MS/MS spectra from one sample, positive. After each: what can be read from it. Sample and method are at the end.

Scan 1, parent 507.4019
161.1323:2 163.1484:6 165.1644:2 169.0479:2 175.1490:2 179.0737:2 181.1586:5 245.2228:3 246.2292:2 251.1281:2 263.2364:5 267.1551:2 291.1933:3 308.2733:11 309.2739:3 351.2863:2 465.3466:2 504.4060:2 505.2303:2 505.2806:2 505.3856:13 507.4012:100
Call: Ion formula probably C29H56NaO5+. Another ion of the same compound would help confirm this. RT 6.4 min.

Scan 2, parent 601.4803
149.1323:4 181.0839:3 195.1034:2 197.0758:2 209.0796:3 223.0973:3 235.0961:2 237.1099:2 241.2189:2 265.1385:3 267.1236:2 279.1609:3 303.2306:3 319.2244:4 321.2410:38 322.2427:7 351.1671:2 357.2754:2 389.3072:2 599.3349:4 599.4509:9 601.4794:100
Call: Ion formula probably C36H66NaO5+. A better scan would help confirm this. RT 6.4 min.

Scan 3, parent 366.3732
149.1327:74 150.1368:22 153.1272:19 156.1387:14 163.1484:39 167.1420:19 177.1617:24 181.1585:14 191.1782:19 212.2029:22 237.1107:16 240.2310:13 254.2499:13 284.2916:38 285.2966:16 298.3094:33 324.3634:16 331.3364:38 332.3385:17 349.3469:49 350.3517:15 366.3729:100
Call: C24H48NO+; most likely C24H47NO as [M+H]+. No structure assigned. RT 6.4 min.

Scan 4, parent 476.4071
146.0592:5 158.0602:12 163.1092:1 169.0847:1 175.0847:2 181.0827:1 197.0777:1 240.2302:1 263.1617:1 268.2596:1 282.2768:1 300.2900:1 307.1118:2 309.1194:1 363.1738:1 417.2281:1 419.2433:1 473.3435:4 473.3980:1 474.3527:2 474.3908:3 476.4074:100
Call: The ion is C28H55NNaO3+. Another ion of the same compound would help confirm this. RT 6.4 min.

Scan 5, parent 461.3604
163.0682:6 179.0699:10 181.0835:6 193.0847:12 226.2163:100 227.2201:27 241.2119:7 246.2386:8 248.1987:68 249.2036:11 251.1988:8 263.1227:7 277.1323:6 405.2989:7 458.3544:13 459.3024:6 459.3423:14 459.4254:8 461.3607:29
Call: The ion is C27H50NaO4+. Another ion of the same compound would help confirm this. RT 6.4 min.

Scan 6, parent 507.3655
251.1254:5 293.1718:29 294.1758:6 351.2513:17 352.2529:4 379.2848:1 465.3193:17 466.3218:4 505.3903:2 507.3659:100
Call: C28H52NaO6+; most likely C28H52O6 as [M+Na]+. No structure assigned. A better scan would help confirm this. RT 6.5 min.
Fragment ions: 251.1254 C12H20NaO4+; 293.1718 C15H26NaO4+; 351.2513 C19H36NaO4+; 379.2848 C23H39O4+; 465.3193 C25H46NaO6+; 507.3659 C28H52NaO6+ (precursor)

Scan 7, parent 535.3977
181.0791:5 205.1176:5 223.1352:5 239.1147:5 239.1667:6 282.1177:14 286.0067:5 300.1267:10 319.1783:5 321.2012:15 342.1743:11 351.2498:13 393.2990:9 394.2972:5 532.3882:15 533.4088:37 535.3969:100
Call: Ion formula probably C30H56NaO6+. A better scan would help confirm this. RT 6.5 min.

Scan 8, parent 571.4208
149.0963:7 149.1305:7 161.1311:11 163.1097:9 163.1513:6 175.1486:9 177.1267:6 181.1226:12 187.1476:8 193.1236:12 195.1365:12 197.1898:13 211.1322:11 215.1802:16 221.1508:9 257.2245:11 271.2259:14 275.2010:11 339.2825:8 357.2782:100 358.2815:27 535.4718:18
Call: Ion formula probably C32H59O8+. Some main peaks are unassigned, so the spectrum may be mixed. RT 6.5 min.

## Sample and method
Instrument: maXis
Run type: standard
Material: synthetic acyl ester mixture with fatty acid C13:0
Method: LC-MS/MS, maXis Q-ToF, positive mode
Data set: Synthetic mixtures of acyl esters
